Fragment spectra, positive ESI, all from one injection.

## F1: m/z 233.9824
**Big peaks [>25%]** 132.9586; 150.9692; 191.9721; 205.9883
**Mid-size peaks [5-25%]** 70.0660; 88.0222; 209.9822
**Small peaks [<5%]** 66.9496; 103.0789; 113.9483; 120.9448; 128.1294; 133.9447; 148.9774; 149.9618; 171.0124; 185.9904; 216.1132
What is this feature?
Likely inorganic or metal-containing ion. It comes off at 357 s.

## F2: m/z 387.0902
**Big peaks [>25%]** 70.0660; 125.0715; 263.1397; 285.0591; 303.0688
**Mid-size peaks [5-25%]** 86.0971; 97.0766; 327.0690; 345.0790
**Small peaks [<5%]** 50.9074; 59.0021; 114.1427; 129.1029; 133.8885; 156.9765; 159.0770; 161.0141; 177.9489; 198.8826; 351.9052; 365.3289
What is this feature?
Neutral losses: C2H4O2 to 327.0690. Small ions: 125.0715 C6H9N2O+, 97.0766 C5H9N2+, 86.0971 C5H12N+. It comes off at 357 s.

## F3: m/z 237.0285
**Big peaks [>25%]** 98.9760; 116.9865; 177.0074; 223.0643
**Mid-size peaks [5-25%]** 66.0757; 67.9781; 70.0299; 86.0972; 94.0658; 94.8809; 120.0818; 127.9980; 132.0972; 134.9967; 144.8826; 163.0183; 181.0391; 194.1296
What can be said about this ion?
Likely siloxane background ion. A better scan would help confirm this. It comes off at 357 s.

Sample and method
Organism or sample type: Bacillus amyloliquefaciens
Instrument: Q Exactive
Preparation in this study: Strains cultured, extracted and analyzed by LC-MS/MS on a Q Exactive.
Sample: strain: GZYCT-4
Study: Tiny Earth JGI strains Batch 1
